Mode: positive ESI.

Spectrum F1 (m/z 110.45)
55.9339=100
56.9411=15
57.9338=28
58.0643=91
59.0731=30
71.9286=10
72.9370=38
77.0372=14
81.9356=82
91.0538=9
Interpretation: No formula scored well. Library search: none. Retention time: 14.7 min.

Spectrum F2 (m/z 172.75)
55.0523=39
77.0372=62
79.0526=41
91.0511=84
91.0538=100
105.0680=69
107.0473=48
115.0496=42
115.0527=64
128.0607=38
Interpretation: No formula scored well. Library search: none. Retention time: 14.7 min.

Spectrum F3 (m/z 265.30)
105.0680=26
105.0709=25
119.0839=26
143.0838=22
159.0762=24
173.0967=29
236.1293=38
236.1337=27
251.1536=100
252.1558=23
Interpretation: No formula scored well. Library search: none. Retention time: 14.7 min.

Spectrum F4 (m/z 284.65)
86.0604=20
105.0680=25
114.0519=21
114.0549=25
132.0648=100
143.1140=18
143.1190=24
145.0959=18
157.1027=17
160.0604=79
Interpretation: No formula scored well. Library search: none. Retention time: 14.7 min.

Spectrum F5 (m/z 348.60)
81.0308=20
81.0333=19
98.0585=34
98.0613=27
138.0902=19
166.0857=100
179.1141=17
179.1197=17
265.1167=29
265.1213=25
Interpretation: Small ions: 81.0333 C5H5O+. No formula scored well. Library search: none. Retention time: 14.7 min.

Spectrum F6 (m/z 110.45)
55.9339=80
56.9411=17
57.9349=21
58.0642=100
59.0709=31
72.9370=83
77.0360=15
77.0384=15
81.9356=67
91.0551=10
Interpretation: No formula scored well. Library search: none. Retention time: 14.8 min.

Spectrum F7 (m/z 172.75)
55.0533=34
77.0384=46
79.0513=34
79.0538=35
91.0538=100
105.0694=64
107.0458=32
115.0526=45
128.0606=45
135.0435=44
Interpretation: No formula scored well. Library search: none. Retention time: 14.8 min.

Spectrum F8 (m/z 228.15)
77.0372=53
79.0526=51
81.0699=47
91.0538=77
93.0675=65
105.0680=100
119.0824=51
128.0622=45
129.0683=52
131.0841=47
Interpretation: Small ions: 81.0699 C6H9+. No formula scored well. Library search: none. Retention time: 14.8 min.

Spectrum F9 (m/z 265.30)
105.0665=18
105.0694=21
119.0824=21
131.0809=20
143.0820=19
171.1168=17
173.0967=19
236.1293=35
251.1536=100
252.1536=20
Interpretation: No formula scored well. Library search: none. Retention time: 14.8 min.

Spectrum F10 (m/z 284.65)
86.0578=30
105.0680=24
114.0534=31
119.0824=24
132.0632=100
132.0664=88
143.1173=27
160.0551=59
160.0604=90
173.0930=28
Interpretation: No formula scored well. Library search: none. Retention time: 14.8 min.

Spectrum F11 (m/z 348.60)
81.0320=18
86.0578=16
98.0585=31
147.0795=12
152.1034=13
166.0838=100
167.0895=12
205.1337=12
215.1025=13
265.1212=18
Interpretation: No formula scored well. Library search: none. Retention time: 14.8 min.

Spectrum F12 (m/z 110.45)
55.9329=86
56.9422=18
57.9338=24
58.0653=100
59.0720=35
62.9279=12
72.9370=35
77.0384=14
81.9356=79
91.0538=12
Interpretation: No formula scored well. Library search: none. Retention time: 14.8 min.

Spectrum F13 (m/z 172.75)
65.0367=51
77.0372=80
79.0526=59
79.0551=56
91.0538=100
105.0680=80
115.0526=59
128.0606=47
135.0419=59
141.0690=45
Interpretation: No formula scored well. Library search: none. Retention time: 14.8 min.

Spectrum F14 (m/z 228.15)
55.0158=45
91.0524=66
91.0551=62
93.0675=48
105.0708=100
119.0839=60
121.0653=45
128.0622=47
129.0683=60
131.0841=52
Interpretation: No formula scored well. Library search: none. Retention time: 14.8 min.

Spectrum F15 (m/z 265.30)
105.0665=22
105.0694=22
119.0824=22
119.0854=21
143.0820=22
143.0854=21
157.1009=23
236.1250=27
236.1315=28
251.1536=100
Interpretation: No formula scored well. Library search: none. Retention time: 14.8 min.

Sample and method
Source given for the study: Water
Method: in-house method, reversed-phase LC-HRMS
Material: drinking water passive sampler extract
